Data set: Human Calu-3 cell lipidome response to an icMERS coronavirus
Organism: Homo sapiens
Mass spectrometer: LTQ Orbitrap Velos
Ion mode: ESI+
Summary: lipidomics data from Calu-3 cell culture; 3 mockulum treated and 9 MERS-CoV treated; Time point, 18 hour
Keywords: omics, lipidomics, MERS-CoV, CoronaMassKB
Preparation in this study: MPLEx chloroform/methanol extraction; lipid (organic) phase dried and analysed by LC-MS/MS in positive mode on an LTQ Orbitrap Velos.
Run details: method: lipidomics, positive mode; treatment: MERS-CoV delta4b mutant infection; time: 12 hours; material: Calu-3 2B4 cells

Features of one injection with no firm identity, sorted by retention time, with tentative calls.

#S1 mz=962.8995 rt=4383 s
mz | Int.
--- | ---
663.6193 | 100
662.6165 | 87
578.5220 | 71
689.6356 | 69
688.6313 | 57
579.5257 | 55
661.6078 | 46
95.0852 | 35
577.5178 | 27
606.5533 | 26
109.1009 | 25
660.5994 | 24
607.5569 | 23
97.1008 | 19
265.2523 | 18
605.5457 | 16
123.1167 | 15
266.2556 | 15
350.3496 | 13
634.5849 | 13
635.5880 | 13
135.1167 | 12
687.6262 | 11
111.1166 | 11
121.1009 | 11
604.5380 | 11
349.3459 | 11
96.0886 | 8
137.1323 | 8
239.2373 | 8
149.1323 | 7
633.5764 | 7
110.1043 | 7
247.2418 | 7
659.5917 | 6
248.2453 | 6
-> Tentative composition C61H118NO6+. What was isolated is the M+2 isotope of that ion.

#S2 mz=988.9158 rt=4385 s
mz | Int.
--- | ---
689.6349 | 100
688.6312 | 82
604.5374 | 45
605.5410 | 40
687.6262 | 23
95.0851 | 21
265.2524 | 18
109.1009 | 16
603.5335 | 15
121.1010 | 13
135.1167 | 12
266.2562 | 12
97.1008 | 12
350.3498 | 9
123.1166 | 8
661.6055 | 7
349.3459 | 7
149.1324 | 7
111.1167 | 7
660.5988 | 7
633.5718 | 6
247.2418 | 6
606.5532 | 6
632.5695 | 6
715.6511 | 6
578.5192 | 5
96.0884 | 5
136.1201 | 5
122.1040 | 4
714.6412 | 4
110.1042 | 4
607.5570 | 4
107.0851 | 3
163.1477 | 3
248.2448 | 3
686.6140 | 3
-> Tentative composition C63H120NO6+. What was isolated is the M+2 isotope of that ion.

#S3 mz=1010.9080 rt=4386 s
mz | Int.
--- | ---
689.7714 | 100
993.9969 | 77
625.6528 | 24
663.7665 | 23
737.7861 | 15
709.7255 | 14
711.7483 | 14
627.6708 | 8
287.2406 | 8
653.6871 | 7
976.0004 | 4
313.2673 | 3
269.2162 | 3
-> Ion formula C65H120NO6+; adduct and structure open. This scan alone may not settle the call.

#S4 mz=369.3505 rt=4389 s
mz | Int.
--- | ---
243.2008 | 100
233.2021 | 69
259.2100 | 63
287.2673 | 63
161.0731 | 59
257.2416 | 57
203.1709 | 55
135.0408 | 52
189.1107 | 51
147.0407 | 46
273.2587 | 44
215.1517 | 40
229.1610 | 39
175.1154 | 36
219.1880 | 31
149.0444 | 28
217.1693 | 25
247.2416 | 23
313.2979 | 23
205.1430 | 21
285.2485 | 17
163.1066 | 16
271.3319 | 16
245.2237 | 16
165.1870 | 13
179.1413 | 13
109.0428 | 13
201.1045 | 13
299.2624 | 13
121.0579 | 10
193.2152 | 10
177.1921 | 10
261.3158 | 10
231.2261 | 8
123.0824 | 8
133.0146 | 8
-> Tentative composition C27H45+. This scan alone may not settle the call. Much of the strong signal is not assigned to this ion.

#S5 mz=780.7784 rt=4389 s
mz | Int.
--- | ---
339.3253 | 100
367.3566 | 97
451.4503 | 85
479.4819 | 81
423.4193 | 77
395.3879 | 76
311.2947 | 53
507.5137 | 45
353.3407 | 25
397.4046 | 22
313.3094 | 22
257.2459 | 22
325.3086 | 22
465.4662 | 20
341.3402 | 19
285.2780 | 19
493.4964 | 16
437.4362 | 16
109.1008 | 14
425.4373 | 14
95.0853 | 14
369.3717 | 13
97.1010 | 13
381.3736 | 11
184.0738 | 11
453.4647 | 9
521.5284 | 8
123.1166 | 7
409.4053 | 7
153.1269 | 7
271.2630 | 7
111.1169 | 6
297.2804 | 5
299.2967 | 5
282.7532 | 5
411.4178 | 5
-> Tentative composition C50H102NO4+.
Assigned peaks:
m/z 521.5284 C35H69O2+
m/z 507.5137 C34H67O2+
m/z 493.4964 C33H65O2+
m/z 479.4819 C32H63O2+
m/z 465.4662 C31H61O2+
m/z 453.4647 C30H61O2+
m/z 451.4503 C30H59O2+
m/z 437.4362 C29H57O2+
m/z 423.4193 C28H55O2+
m/z 411.4178 C27H55O2+
m/z 397.4046 C26H53O2+
m/z 395.3879 C26H51O2+
m/z 381.3736 C25H49O2+
m/z 369.3717 C24H49O2+
m/z 367.3566 C24H47O2+
m/z 353.3407 C23H45O2+
m/z 341.3402 C22H45O2+
m/z 339.3253 C22H43O2+
m/z 325.3086 C21H41O2+
m/z 313.3094 C20H41O2+
m/z 311.2947 C20H39O2+
m/z 285.2780 C18H37O2+
m/z 271.2630 C17H35O2+
m/z 153.1269 C10H17O+
m/z 123.1166 C9H15+
m/z 111.1169 C8H15+
m/z 109.1008 C8H13+
m/z 97.1010 C7H13+
m/z 95.0853 C7H11+

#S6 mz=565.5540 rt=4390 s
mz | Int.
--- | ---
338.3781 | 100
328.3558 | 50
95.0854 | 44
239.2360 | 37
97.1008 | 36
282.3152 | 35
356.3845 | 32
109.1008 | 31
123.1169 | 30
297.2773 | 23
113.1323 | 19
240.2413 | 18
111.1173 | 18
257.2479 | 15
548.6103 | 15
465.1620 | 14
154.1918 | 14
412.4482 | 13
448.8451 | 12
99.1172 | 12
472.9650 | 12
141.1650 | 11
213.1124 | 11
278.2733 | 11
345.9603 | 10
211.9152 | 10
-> By mass alone: 123.1169 C9H15+, 113.1323 C8H17+, 111.1173 C8H15+, 109.1008 C8H13+, 99.1172 C7H15+, 97.1008 C7H13+, 95.0854 C7H11+.

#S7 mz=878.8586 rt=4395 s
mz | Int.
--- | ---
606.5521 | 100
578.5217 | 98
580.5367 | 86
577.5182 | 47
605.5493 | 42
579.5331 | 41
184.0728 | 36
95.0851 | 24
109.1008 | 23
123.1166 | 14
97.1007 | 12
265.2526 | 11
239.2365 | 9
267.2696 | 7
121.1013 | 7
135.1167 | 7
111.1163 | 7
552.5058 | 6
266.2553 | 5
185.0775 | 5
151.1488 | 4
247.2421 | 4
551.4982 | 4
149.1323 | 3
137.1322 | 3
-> By mass alone: 135.1167 C10H15+, 123.1166 C9H15+, 121.1013 C9H13+, 111.1163 C8H15+, 109.1008 C8H13+, 97.1007 C7H13+, 95.0851 C7H11+.

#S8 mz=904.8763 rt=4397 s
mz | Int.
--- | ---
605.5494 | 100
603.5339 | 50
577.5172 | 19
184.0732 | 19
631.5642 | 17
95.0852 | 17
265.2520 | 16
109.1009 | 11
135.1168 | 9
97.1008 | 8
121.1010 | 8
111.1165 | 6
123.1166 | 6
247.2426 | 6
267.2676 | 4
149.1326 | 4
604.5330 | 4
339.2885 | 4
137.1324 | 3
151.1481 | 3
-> By mass alone: 135.1168 C10H15+, 123.1166 C9H15+, 121.1010 C9H13+, 111.1165 C8H15+, 109.1009 C8H13+, 97.1008 C7H13+, 95.0852 C7H11+.
